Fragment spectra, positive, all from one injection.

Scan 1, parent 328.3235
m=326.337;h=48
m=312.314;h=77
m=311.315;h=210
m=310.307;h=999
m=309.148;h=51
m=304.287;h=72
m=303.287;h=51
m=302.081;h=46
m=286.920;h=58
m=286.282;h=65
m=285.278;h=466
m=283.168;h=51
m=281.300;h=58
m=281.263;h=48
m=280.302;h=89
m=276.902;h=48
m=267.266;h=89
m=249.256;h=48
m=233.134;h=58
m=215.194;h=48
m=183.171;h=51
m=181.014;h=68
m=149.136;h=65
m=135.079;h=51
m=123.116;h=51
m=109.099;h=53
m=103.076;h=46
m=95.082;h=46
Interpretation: Ion formula probably C20H42NO2+. Confidence 0.84. Elutes at 5.8 min.
Assigned peaks: 103.076 = C5H11O2+; 109.099 = C8H13+; 123.116 = C9H15+; 249.256 = C18H33+; 267.266 = C18H35O+; 280.302 = C19H38N+; 285.278 = C18H37O2+; 310.307 = C20H40NO+

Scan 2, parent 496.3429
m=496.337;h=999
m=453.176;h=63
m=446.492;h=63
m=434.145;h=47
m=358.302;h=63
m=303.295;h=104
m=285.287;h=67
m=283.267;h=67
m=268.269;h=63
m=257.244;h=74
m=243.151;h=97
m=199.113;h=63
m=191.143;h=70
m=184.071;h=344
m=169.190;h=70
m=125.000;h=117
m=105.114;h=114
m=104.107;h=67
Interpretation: Ion formula probably C24H51NO7P+. Confidence 0.79. Elutes at 5.8 min.
Assigned peaks: 104.107 = C5H14NO+; 125.000 = C2H6O4P+; 184.071 = C5H15NO4P+; 191.143 = C13H19O+; 199.113 = C14H15O+; 257.244 = C16H33O2+; 496.337 = C24H51NO7P+ (precursor)

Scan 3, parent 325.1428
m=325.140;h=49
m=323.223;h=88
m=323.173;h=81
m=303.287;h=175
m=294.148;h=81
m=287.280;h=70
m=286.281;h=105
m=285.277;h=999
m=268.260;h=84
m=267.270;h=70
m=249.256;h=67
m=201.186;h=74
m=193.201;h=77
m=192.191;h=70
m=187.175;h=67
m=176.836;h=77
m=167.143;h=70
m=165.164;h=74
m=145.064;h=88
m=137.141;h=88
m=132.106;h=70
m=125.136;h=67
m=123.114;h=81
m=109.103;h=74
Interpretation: The ion is C20H21O4+. This scan alone may not settle the call. Some main peaks are unassigned, so the spectrum may be mixed. Elutes at 6.0 min.

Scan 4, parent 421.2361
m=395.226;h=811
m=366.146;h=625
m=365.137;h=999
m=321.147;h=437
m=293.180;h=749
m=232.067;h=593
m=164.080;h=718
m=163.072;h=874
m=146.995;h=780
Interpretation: The ion is C18H39NaO7P+. This scan alone may not settle the call. Elutes at 6.1 min.

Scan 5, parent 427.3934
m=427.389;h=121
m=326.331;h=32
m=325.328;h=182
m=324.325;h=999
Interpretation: Tentatively carboxymethyl-dimethyl-[3-(octadecanoylamino)propyl]azanium, CCCCCCCCCCCCCCCCCC(=O)NCCC[N+](C)(C)CC(=O)[O-] or a related isomer (C25H50N2O3, [M+H]+). Confidence 0.69. Elutes at 6.3 min.
Assigned peaks: 324.325 = C21H42NO+; 427.389 = C25H51N2O3+ (precursor)
Possible structures for C25H50N2O3 [M+H]+ (probability): carboxymethyl-dimethyl-[3-(octadecanoylamino)propyl]azanium, CCCCCCCCCCCCCCCCCC(=O)NCCC[N+](C)(C)CC(=O)[O-], p=69%; CC(C)CCCCCCCCCCCCCCC(=O)NCCC[N+](C)(C)CC(=O)[O-], p=6%; none of these, p=25%

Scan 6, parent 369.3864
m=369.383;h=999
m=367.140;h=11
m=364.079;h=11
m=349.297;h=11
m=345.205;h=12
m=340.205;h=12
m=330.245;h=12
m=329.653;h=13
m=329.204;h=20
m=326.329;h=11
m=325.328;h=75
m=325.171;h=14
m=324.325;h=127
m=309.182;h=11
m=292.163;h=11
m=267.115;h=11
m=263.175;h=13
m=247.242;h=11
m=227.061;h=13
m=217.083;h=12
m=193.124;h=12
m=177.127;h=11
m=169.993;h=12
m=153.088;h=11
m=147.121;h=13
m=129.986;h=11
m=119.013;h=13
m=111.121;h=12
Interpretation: The ion is C23H49N2O+. This scan alone may not settle the call. Elutes at 6.4 min.

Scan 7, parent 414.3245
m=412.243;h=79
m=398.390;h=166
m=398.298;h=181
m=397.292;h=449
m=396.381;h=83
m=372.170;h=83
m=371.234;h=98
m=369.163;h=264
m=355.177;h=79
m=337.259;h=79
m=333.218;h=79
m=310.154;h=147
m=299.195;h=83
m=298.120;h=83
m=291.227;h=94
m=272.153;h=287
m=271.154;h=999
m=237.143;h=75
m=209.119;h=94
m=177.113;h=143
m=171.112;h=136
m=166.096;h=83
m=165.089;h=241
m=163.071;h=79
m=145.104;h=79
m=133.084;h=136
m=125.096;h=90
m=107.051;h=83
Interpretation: C23H44NO5+; most likely C23H40O5 as [M+NH4]+. No structure assigned. This scan alone may not settle the call. Confidence 0.82. Elutes at 6.5 min.
Assigned peaks: 125.096 = C8H13O+; 165.089 = C10H13O2+; 271.154 = C14H23O5+; 397.292 = C23H41O5+
Possible structures for C23H40O5 [M+NH4]+ (probability): CCCCCCC(C)(C)c1ccc(OCCOCCOCCOCCO)cc1, p=33%; none of these, p=67%

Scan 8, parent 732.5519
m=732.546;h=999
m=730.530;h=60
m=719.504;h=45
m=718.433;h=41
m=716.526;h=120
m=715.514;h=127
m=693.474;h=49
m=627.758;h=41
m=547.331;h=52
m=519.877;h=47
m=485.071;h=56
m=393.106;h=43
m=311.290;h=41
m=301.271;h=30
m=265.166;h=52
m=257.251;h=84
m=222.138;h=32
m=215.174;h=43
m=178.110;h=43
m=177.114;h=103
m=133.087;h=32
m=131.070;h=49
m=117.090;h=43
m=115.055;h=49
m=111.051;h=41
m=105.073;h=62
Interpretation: Ion formula probably C36H78NO13+. Elutes at 6.6 min.

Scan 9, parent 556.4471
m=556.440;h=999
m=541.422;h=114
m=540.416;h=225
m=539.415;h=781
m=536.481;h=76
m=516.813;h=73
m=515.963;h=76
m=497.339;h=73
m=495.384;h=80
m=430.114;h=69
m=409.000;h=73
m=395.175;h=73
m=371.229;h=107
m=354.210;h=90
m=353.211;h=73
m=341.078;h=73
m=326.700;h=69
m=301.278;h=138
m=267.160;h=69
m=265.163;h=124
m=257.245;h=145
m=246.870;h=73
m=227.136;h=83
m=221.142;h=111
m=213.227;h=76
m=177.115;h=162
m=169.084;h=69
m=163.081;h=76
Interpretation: Ion formula probably C28H62NO9+. This scan alone may not settle the call. Confidence 0.74. Elutes at 6.6 min.
Assigned peaks: 169.084 = C9H13O3+; 257.245 = C16H33O2+; 265.163 = C12H25O6+; 371.229 = C16H35O9+; 495.384 = C26H55O8+; 539.415 = C28H59O9+; 556.440 = C28H62NO9+ (precursor)

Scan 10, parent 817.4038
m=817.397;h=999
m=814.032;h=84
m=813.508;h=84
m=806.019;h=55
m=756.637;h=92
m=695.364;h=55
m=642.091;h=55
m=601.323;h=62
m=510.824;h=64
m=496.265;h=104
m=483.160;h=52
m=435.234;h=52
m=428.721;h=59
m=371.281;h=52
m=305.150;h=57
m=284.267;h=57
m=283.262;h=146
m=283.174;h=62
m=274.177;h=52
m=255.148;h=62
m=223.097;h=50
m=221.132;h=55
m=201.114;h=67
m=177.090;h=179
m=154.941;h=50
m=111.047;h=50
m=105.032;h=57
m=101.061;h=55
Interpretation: Ion formula probably C41H62NaO15+. This ion alone may not settle the call. Confidence 0.69. Elutes at 6.7 min.
Assigned peaks: 101.061 = C5H9O2+; 177.090 = C11H13O2+; 221.132 = C17H17+; 223.097 = C12H15O4+; 283.174 = C12H27O7+; 283.262 = C18H35O2+; 371.281 = C21H39O5+; 817.397 = C41H62NaO15+ (precursor)

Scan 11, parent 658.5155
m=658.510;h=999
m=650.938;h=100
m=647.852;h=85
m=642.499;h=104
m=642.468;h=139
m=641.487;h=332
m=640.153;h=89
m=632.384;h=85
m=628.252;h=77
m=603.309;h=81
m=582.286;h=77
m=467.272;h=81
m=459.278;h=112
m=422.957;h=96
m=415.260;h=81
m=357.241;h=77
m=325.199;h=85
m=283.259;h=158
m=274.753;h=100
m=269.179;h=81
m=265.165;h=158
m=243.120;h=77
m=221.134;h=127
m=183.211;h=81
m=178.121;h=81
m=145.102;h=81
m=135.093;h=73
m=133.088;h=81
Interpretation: Ion formula probably C33H72NO11+. This scan alone may not settle the call. Elutes at 6.7 min.

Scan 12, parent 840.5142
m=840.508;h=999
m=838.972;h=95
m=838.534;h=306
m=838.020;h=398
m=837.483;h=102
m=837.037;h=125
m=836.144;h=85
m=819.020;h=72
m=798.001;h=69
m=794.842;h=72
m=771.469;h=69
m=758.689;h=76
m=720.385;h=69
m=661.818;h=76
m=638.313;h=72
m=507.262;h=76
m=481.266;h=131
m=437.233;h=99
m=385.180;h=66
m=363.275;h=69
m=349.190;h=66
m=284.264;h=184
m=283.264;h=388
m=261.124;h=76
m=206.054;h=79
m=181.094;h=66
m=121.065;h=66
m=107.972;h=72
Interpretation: Ion formula probably C42H75NNaO14+. This ion alone may not settle the call. Elutes at 6.8 min.

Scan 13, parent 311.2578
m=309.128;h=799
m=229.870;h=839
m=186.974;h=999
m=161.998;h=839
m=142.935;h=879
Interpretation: Ion formula probably C19H35O3+. This scan alone may not settle the call. Elutes at 7.0 min.

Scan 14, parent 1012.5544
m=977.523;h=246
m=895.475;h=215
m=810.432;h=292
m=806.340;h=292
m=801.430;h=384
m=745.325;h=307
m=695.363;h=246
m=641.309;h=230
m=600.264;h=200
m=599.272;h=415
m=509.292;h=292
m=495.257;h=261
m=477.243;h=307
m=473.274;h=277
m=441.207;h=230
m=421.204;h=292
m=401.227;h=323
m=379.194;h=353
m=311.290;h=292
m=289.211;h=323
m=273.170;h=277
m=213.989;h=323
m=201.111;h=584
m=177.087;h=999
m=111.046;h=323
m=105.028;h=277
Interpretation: Ion formula probably C53H84NNaO14P+. Confidence 0.69. Elutes at 7.2 min.
Assigned peaks: 177.087 = C9H14NaO2+; 289.211 = C17H30NaO2+; 311.290 = C20H39O2+
Possible structures for C53H84NO14P [M+Na]+ (probability): Ridaforolimus, COC1CC2CCC(C)C(O)(O2)C(=O)C(=O)N2CCCCC2C(=O)OC(C(C)CC2CCC(OP(C)(C)=O)C(OC)C2)CC(=O)C(C)C=C(C)C(O)C(OC)C(=O)C(C)CC(C)C=CC=CC=C1C, p=46%; COC1CC2CCC(C)C(O)(O2)C(=O)C(=O)N2CCCCC2C(=O)OC(C(C)CC2CCC(OP(C)(C)=O)C(OC)C2)CC(=O)C(C)=CC(C)C(O)C(OC)C(=O)C(C)CC(C)C=CC=CC=C1C, p=3%; none of these, p=51%

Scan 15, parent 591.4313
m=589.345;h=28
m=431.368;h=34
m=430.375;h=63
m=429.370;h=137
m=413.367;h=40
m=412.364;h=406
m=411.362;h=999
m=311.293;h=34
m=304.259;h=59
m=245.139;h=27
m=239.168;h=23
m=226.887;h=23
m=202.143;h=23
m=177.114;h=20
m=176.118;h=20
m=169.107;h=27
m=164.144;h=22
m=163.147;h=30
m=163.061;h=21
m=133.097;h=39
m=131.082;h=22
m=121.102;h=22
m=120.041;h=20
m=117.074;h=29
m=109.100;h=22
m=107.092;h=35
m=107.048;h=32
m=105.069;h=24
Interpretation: C35H59O7+; most likely C35H58O7 as [M+H]+. No structure assigned. Confidence 0.77. Elutes at 7.2 min.
Assigned peaks: 411.362 = C29H47O+; 429.370 = C29H49O2+
Possible structures for C35H58O7 [M+H]+ (probability): CCC(CCC(C)C1CCC2C3C(=O)C=C4CC(OC5OC(CO)C(O)C(O)C5O)CCC4(C)C3CCC12C)C(C)C, p=45%; none of these, p=55%

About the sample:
Organism: Homo sapiens
Acquired on: maXis
Study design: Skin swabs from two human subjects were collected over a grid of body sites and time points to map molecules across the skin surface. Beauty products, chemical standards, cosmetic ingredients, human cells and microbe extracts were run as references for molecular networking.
Material: skin swab
Title: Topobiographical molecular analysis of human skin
